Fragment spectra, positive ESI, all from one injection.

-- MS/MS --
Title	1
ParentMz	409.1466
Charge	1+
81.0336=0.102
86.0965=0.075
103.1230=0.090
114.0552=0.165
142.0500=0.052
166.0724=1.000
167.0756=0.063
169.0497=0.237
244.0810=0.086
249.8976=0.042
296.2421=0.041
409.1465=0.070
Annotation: Small ions: 169.0497 C8H9O4+, 166.0724 C6H8N5O+, 142.0500 C6H8NO3+, 114.0552 C5H8NO2+, 103.1230 C5H15N2+, 86.0965 C5H12N+, 81.0336 C5H5O+. Formula candidates: C16H21N6O7+ 0.21. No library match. RT = 0.7 min

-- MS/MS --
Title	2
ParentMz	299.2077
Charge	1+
70.0653=0.094 C4H8N+
187.1078=0.090 C8H15N2O3+
194.1292=0.113 C10H16N3O+
195.1131=0.813 C10H15N2O2+
196.1166=0.115
211.1074=0.046 C10H15N2O3+
212.1394=0.129 C10H18N3O2+
254.1497=1.000 C12H20N3O3+
255.1534=0.140
283.1283=0.069
Annotation: Ion formula probably C14H27N4O3+. RT = 0.8 min

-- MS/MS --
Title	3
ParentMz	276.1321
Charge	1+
70.0655=0.067 C4H8N+
72.0811=0.042 C4H10N+
80.0497=0.067 C5H6N+
81.0337=0.081 C5H5O+
82.0653=0.031 C5H8N+
83.0492=0.034 C5H7O+
86.0964=0.025 C5H12N+
88.0758=0.024 C4H10NO+
100.0757=0.385 C5H10NO+
114.0552=0.064 C5H8NO2+
116.0709=0.054 C5H10NO2+
118.0864=0.453 C5H12NO2+
128.0710=0.030 C6H10NO2+
232.0942=0.160 C11H15NNaO3+
253.8814=0.027
259.1063=0.036 C12H16N2NaO3+
259.1653=0.039
276.1325=1.000 C12H19N3NaO3+ (precursor)
Annotation: Ion formula probably C12H19N3NaO3+. Another ion of the same compound would help confirm this. RT = 0.8 min

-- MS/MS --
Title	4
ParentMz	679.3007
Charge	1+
85.0285=0.447 C4H5O2+
97.0284=0.764 C5H5O2+
99.0440=0.083 C5H7O2+
103.0389=0.073 C4H7O3+
109.0283=0.060 C6H5O2+
111.0440=0.098 C6H7O2+
113.0598=0.240 C6H9O2+
117.0545=0.084 C5H9O3+
127.0390=0.105 C6H7O3+
127.0756=0.059 C7H11O2+
143.0704=1.000 C7H11O3+
144.0738=0.113
155.0704=0.076 C8H11O3+
185.0810=0.319 C9H13O4+
203.0917=0.234 C9H15O5+
272.0398=0.061
272.9826=0.059
492.9830=0.062
Annotation: Ion formula probably C27H51O19+. Another ion of the same compound would help confirm this. RT = 0.9 min

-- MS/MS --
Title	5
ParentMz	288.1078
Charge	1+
72.0810=0.578
81.0337=0.316 C5H5O+
90.9767=0.144
127.0392=0.180 C6H7O3+
143.1181=1.000
151.0391=0.208 C8H7O3+
165.0548=0.488 C9H9O3+
171.1127=0.283
179.0707=0.122 C10H11O3+
183.0654=0.283 C9H11O4+
193.0501=0.234 C10H9O4+
207.0655=0.200 C11H11O4+
225.0756=0.392 C11H13O5+
235.0600=0.256 C12H11O5+
243.0866=0.175 C11H15O6+
253.0705=0.574 C12H13O6+
271.0811=0.887 C12H15O7+
272.0851=0.139
Annotation: The ion is C12H18NO7+. RT = 0.9 min

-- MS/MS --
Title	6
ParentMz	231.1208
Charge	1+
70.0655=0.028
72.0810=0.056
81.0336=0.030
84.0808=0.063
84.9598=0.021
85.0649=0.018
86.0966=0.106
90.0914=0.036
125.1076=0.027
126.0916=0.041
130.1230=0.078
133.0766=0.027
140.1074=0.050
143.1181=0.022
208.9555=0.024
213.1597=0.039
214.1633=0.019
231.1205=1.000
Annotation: Ion formula probably C14H16NO2+. The selected precursor is its M+1 isotope peak. RT = 1.0 min

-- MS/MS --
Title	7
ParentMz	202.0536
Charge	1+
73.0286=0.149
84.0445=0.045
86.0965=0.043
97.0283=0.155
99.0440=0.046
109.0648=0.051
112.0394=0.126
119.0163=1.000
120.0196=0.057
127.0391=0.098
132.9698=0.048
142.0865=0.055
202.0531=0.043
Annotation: Formula candidates: C8H12NO3S+ 0.54. Top candidate: [M+H]+ of C8H11NO3S. Assuming C8H12NO3S+: peaks explained: 142.0865 C7H12NO2+, 127.0391 C6H7O3+, 119.0163 C4H7O2S+, 112.0394 C5H6NO2+, 109.0648 C7H9O+, 99.0440 C5H7O2+, 97.0283 C5H5O2+, 86.0965 C5H12N+, 84.0445 C4H6NO+, 73.0286 C3H5O2+. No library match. RT = 1.0 min

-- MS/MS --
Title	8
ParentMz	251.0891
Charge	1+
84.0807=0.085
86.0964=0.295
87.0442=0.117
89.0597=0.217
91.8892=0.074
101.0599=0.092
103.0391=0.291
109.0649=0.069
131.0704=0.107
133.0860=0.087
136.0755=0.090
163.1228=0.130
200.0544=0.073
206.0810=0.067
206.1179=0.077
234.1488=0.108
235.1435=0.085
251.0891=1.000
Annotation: Small ions: 133.0860 C6H13O3+, 131.0704 C6H11O3+, 109.0649 C7H9O+, 103.0391 C4H7O3+, 101.0599 C5H9O2+, 89.0597 C4H9O2+, 87.0442 C4H7O2+, 86.0964 C5H12N+, 84.0807 C5H10N+. No confident formula. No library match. RT = 1.0 min

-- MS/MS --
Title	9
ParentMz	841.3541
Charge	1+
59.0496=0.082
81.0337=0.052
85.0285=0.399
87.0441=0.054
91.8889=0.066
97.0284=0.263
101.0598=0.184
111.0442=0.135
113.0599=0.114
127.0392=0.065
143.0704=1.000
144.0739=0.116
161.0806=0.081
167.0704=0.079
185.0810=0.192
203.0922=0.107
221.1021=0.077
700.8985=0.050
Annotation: Small ions: 143.0704 C7H11O3+, 127.0392 C6H7O3+, 113.0599 C6H9O2+, 111.0442 C6H7O2+, 101.0598 C5H9O2+, 97.0284 C5H5O2+, 87.0441 C4H7O2+, 85.0285 C4H5O2+, 81.0337 C5H5O+, 59.0496 C3H7O+. No confident formula. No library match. RT = 1.1 min

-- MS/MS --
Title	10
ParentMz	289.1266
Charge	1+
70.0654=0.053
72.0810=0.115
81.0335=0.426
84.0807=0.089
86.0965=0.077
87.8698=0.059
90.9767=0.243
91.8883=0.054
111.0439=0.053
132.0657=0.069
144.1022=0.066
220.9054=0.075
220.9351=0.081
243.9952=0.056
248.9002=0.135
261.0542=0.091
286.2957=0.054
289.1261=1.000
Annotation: Small ions: 144.1022 C7H14NO2+, 132.0657 C5H10NO3+, 111.0439 C6H7O2+, 86.0965 C5H12N+, 84.0807 C5H10N+, 81.0335 C5H5O+, 72.0810 C4H10N+, 70.0654 C4H8N+. No confident formula. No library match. RT = 1.1 min

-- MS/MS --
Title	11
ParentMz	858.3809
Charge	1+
59.0496=0.042 C3H7O+
85.0285=0.296 C4H5O2+
87.0440=0.041 C4H7O2+
97.0285=0.082 C5H5O2+
101.0598=0.130 C5H9O2+
111.0441=0.061 C6H7O2+
143.0704=1.000 C7H11O3+
144.0737=0.068
161.0807=0.141 C7H13O4+
167.0703=0.041 C9H11O3+
185.0810=0.108 C9H13O4+
203.0916=0.063 C9H15O5+
243.1225=0.052 C12H19O5+
279.1440=0.060 C12H23O7+
Annotation: Ion formula probably C33H64NO24+. RT = 1.2 min

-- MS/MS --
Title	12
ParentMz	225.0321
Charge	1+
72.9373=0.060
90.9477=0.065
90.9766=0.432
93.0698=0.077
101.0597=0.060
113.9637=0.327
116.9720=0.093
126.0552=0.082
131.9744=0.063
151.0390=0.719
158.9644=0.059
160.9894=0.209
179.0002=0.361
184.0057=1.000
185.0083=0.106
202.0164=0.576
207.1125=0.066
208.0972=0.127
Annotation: Reads as iron adduct ion (FeC8H13N2O2+). RT = 1.2 min

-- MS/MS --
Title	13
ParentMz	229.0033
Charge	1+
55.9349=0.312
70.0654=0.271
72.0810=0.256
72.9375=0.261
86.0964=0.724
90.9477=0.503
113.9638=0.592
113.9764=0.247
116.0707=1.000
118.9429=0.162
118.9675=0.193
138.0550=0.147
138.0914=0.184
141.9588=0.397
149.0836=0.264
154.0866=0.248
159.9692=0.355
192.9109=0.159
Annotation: No confident formula. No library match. RT = 1.2 min

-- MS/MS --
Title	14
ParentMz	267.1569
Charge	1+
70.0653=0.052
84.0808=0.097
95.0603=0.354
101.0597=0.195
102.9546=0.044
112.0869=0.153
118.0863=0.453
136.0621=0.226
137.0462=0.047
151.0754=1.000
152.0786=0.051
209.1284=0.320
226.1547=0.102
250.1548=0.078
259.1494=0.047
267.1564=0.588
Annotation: Small ions: 136.0621 C5H6N5+, 118.0863 C5H12NO2+, 112.0869 C5H10N3+, 101.0597 C5H9O2+, 95.0603 C5H7N2+, 84.0808 C5H10N+, 70.0653 C4H8N+. No confident formula. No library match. RT = 1.2 min

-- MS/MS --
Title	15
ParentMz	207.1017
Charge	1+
62.0604=1.000
87.0441=0.077 C4H7O2+
107.0492=0.758 C7H7O+
121.0649=0.041 C8H9O+
123.0442=0.042 C7H7O2+
147.0917=0.056
149.0598=0.268 C9H9O2+
163.0755=0.068 C10H11O2+
167.1431=0.047
192.1015=0.044
193.0861=0.060 C11H13O3+
Annotation: Ion formula probably C12H15O3+. RT = 1.3 min.
Structure candidates for C12H14O3 [M+H]+, most likely first: 0.26 4-(4-(Acetyloxy)phenyl)-2-butanone, CC(=O)CCc1ccc(OC(C)=O)cc1; 0.74 other

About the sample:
Sample origin: Homo sapiens
Instrument: Q Exactive
Preparation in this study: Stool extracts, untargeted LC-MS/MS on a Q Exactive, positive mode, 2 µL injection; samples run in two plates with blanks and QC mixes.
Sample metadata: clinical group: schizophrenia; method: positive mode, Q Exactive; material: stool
Data set: Schizophrenia and aging study
Keywords: Metabolomics, Stool, LC/MS
